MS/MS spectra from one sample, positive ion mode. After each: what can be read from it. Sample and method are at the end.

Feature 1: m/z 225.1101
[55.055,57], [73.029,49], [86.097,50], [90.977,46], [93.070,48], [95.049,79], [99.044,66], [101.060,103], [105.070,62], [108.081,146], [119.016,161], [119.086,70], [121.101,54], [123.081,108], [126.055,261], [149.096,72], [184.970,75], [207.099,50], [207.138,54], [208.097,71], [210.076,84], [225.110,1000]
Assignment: Neutral losses: H2O to 207.099. Small ions: 108.081 C7H10N+, 101.060 C5H9O2+, 99.044 C5H7O2+, 86.097 C5H12N+, 73.029 C3H5O2+, 55.055 C4H7+. Possible markers: 86.097 (leucine or isoleucine immonium). No confident formula. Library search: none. Eluted at 1.6 min.

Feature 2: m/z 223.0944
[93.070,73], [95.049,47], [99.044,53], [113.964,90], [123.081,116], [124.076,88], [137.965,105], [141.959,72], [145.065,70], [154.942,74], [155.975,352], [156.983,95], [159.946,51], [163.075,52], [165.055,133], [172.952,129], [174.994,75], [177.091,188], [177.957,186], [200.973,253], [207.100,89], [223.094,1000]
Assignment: Small ions: 123.081 C8H11O+, 99.044 C5H7O2+, 93.070 C7H9+. No confident formula. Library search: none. Eluted at 1.6 min.

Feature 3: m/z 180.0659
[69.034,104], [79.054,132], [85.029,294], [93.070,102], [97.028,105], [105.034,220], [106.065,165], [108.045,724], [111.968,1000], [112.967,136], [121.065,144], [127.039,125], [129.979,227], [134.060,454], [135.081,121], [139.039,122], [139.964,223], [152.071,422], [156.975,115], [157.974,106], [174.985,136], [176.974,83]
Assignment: Composition C9H10NO3+; not identified further. Eluted at 1.6 min.
Candidates, with the chance of each: 2-[2-formyl-5-(hydroxymethyl)pyrrol-1-yl]propanoic acid, CC(C(=O)O)n1c(C=O)ccc1CO as [M+H-H2O]+ (in silico): 0.09; CC1C(=O)OCc2ccc(C=O)n21 as [M+H]+: 0.08; not listed: 0.83
Fragment ions: 69.034 = C4H5O+; 79.054 = C6H7+; 85.029 = C4H5O2+ loss of C5H5NO; 93.070 = C7H9+ loss of C2HNO3; 97.028 = C5H5O2+ loss of C4H5NO; 105.034 = C7H5O+ loss of C2H5NO2; 106.065 = C7H8N+ loss of C2H2O3; 108.045 = C6H6NO+ loss of C3H4O2; 121.065 = C8H9O+ loss of CHNO2; 127.039 = C6H7O3+ loss of C3H3N; 134.060 = C8H8NO+ loss of CH2O2; 139.039 = C7H7O3+ loss of C2H3N; 152.071 = C8H10NO2+ loss of CO

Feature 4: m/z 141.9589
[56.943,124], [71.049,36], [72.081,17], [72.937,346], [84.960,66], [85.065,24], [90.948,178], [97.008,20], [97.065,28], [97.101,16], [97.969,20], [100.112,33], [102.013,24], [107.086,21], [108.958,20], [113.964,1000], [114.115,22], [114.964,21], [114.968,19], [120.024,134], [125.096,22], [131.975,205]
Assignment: Likely inorganic or metal-containing ion. Eluted at 1.6 min.

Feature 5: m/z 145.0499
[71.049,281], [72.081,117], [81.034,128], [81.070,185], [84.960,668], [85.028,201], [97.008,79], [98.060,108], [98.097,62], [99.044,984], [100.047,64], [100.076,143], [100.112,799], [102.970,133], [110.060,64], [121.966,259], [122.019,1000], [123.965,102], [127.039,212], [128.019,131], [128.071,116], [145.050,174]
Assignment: Composition C6H9O4+; not identified further. Some main peaks are unassigned, so the spectrum may be mixed. Eluted at 1.6 min.

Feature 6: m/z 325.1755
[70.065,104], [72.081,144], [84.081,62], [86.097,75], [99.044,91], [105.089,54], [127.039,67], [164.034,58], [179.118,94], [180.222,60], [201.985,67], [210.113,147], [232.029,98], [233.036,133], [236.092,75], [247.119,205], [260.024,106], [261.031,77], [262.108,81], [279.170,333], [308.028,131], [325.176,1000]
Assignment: Tentative composition C16H25N2O5+. A better scan would help confirm this. Eluted at 1.6 min.
Fragment ions: 70.065 = C4H8N+; 72.081 = C4H10N+; 84.081 = C5H10N+; 86.097 = C5H12N+; 99.044 = C5H7O2+; 127.039 = C6H7O3+; 164.034 = C8H6NO3+; 179.118 = C10H15N2O+; 210.113 = C11H16NO3+; 236.092 = C12H14NO4+ loss of C4H11NO; 262.108 = C14H16NO4+ loss of C2H9NO; 279.170 = C15H23N2O3+ loss of CH2O2; 325.176 = C16H25N2O5+ precursor

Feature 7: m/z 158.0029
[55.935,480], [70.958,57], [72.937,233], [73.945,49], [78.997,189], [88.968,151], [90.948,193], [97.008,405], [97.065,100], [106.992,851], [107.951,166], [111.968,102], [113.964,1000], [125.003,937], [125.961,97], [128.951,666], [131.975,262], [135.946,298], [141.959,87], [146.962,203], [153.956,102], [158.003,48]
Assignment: Reads as iron adduct ion (FeC5H10O2+). Eluted at 1.6 min.

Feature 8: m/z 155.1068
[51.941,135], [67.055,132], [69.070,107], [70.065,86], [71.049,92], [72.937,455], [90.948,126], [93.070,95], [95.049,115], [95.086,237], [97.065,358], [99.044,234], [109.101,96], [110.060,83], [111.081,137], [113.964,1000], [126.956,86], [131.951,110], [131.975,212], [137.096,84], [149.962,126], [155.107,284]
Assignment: Composition C9H15O2+; not identified further. May be an in-source fragment. Eluted at 1.7 min.

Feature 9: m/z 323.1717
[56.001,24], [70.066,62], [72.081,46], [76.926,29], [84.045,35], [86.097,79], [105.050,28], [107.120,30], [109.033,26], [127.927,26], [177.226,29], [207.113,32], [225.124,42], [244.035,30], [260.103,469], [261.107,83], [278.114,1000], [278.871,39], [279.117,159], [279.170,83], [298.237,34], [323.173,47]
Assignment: Ion C15H23N4O4+, likely [M+H]+ of C15H22N4O4; structure open. A better scan would help confirm this. Eluted at 1.7 min.
Fragment ions: 70.066 = C4H8N+; 72.081 = C4H10N+; 86.097 = C5H12N+; 225.124 = C11H17N2O3+ loss of C4H6N2O; 260.103 = C13H14N3O3+ loss of C2H9NO; 278.114 = C13H16N3O4+ loss of C2H7N; 323.173 = C15H23N4O4+ precursor

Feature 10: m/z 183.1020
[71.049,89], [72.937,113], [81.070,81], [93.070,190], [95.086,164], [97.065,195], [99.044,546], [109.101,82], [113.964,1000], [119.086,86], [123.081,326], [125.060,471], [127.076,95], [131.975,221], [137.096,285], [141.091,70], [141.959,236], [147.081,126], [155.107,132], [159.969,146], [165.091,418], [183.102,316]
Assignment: Ion C10H15O3+, likely [M+H]+ of C10H14O3; structure open. Eluted at 1.7 min.
Fragment ions: 71.049 = C4H7O+; 81.070 = C6H9+; 93.070 = C7H9+ loss of C3H6O3; 95.086 = C7H11+ loss of C3H4O3; 97.065 = C6H9O+ loss of C4H6O2; 99.044 = C5H7O2+ loss of C5H8O; 109.101 = C8H13+ loss of C2H2O3; 119.086 = C9H11+ loss of CH2O2 + H2O; 123.081 = C8H11O+ loss of C2H4O2; 125.060 = C7H9O2+ loss of C3H6O; 127.076 = C7H11O2+ loss of C3H4O; 137.096 = C9H13O+ loss of CH2O2; 141.091 = C8H13O2+ loss of C2H2O; 147.081 = C10H11O+ loss of 2 H2O; 155.107 = C9H15O2+ loss of CO; 165.091 = C10H13O2+ loss of H2O; 183.102 = C10H15O3+ precursor

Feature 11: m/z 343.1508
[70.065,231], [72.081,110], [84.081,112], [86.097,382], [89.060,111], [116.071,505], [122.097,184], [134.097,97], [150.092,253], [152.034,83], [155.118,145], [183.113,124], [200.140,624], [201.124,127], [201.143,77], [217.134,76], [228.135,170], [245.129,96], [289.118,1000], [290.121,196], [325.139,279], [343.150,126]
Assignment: Neutral losses: H2O to 325.139. Small ions: 155.118 C8H15N2O+, 150.092 C9H12NO+, 134.097 C9H12N+, 122.097 C8H12N+, 116.071 C5H10NO2+, 89.060 C4H9O2+, 86.097 C5H12N+, 84.081 C5H10N+, 72.081 C4H10N+, 70.065 C4H8N+. Possible markers: 86.097 (leucine or isoleucine immonium), 70.065 (proline immonium). No confident formula. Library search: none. Eluted at 1.8 min.

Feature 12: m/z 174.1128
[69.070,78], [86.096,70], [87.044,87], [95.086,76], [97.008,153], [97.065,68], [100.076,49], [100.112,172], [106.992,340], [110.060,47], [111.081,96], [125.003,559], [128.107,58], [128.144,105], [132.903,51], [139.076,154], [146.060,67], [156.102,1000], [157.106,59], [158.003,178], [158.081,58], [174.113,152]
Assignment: Composition C8H16NO3+; not identified further. Eluted at 1.8 min.

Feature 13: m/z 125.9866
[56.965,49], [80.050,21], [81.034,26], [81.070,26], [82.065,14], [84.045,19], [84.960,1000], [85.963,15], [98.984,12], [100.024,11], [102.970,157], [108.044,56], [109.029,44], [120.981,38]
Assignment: Reads as calcium adduct ion (CaC3H4NO2+). Eluted at 1.8 min.

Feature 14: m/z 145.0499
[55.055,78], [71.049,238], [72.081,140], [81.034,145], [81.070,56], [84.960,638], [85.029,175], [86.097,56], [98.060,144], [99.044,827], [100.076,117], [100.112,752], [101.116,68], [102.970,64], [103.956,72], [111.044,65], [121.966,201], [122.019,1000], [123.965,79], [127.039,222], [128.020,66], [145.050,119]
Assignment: Composition C6H9O4+; not identified further. Some main peaks are unassigned, so the spectrum may be mixed. Eluted at 1.8 min.

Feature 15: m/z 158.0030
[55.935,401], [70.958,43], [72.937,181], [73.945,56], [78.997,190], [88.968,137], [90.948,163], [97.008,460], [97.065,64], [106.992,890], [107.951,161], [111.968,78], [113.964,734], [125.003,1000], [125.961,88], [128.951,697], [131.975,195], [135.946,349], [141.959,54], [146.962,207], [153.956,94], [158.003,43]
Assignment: Reads as iron adduct ion (FeC5H10O2+). Eluted at 1.8 min.

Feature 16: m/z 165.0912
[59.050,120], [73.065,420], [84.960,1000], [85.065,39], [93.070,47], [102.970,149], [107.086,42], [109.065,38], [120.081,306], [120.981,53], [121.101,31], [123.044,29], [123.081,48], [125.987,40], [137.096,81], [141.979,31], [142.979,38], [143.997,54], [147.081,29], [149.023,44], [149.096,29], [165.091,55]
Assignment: Small ions: 137.096 C9H13O+, 120.081 C8H10N+, 73.065 C4H9O+, 59.050 C3H7O+. Possible markers: 120.081 (phenylalanine immonium). No confident formula. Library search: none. Eluted at 1.9 min.

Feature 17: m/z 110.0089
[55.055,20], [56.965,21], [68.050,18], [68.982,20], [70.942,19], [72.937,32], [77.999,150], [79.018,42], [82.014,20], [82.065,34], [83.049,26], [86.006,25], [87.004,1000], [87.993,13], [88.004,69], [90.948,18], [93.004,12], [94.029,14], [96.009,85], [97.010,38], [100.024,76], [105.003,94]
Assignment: Reads as magnesium adduct ion (MgC3H4NO2+). Eluted at 1.9 min.

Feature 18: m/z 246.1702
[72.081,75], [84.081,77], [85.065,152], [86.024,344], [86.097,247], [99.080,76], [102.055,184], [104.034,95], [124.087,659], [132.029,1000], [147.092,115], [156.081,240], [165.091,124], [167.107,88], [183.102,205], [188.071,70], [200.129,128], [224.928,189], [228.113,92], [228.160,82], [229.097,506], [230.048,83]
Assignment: Tentative composition C12H24NO4+. Eluted at 1.9 min.
Fragment ions: 72.081 = C4H10N+; 84.081 = C5H10N+; 85.065 = C5H9O+; 86.024 = C3H4NO2+; 86.097 = C5H12N+; 99.080 = C6H11O+; 102.055 = C4H8NO2+; 104.034 = C3H6NO3+; 132.029 = C4H6NO4+; 165.091 = C10H13O2+ loss of C2H11NO2; 167.107 = C10H15O2+ loss of C2H9NO2; 183.102 = C10H15O3+ loss of C2H9NO; 200.129 = C10H18NO3+ loss of C2H6O; 228.160 = C12H22NO3+ loss of H2O

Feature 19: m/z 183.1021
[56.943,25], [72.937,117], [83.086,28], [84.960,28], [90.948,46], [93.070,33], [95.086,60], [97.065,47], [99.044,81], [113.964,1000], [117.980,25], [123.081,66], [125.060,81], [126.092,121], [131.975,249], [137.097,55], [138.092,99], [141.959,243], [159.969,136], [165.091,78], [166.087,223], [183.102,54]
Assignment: Composition C10H15O3+; not identified further. A better scan would help confirm this. Some main peaks are unassigned, so the spectrum may be mixed. Eluted at 1.9 min.

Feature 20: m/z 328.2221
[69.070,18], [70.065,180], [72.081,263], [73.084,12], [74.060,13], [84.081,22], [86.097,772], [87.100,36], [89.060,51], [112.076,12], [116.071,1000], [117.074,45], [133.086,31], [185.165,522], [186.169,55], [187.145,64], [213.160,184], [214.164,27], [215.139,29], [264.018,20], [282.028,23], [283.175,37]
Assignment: Tentatively Leu-Val-Pro, CC(C)CC(N)C(=O)NC(C(=O)N1CCCC1C(=O)O)C(C)C or a related isomer (C16H29N3O4, [M+H]+). Likely class: Carboxylic acids and derivatives. Eluted at 2.0 min.
Candidates for C16H29N3O4 [M+H]+, with the chance of each: Ile-Val-Pro, CCC(C)C(N)C(=O)NC(C(=O)N1CCCC1C(=O)O)C(C)C: 0.10; Val-Ile-Pro, CCC(C)C(NC(=O)C(N)C(C)C)C(=O)N1CCCC1C(=O)O: 0.08; Leu-Val-Pro, CC(C)CC(N)C(=O)NC(C(=O)N1CCCC1C(=O)O)C(C)C: 0.06; Val-Leu-Pro, CC(C)CC(NC(=O)C(N)C(C)C)C(=O)N1CCCC1C(=O)O: 0.04; not listed: 0.72
Fragment ions: 70.065 = C4H8N+; 72.081 = C4H10N+; 86.097 = C5H12N+; 116.071 = C5H10NO2+; 185.165 = C10H21N2O+; 187.145 = C9H19N2O2+; 213.160 = C11H21N2O2+

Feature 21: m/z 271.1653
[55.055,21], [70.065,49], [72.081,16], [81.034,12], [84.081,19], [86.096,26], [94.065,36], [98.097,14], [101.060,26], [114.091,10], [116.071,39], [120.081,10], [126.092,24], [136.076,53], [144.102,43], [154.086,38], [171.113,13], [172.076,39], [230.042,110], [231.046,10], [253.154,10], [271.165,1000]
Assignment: Tentative composition C13H23N2O4+. A better scan would help confirm this. Eluted at 2.0 min.
Fragment ions: 55.055 = C4H7+; 70.065 = C4H8N+; 72.081 = C4H10N+; 81.034 = C5H5O+; 84.081 = C5H10N+; 86.096 = C5H12N+; 94.065 = C6H8N+; 98.097 = C6H12N+; 101.060 = C5H9O2+; 114.091 = C6H12NO+; 116.071 = C5H10NO2+; 120.081 = C8H10N+; 126.092 = C7H12NO+; 136.076 = C8H10NO+; 144.102 = C7H14NO2+; 154.086 = C8H12NO2+; 171.113 = C8H15N2O2+; 172.076 = C11H10NO+ loss of C2H13NO3; 253.154 = C13H21N2O3+ loss of H2O; 271.165 = C13H23N2O4+ precursor

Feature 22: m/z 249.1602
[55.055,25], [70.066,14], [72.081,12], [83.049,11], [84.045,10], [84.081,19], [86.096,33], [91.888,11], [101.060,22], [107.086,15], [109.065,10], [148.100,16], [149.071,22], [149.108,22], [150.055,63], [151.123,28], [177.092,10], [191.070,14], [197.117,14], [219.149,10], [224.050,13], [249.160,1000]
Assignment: Tentative composition C14H21N2O2+. A better scan would help confirm this. Eluted at 2.1 min.
Fragment ions: 55.055 = C4H7+; 70.066 = C4H8N+; 72.081 = C4H10N+; 83.049 = C5H7O+; 84.045 = C4H6NO+; 84.081 = C5H10N+; 86.096 = C5H12N+; 101.060 = C5H9O2+; 107.086 = C8H11+; 109.065 = C7H9O+; 148.100 = C9H12N2+•; 149.071 = C8H9N2O+; 149.108 = C9H13N2+; 150.055 = C8H8NO2+ loss of C6H13N; 151.123 = C9H15N2+ loss of C5H6O2; 177.092 = C11H13O2+ loss of C3H8N2; 219.149 = C13H19N2O+ loss of CH2O; 249.160 = C14H21N2O2+ precursor
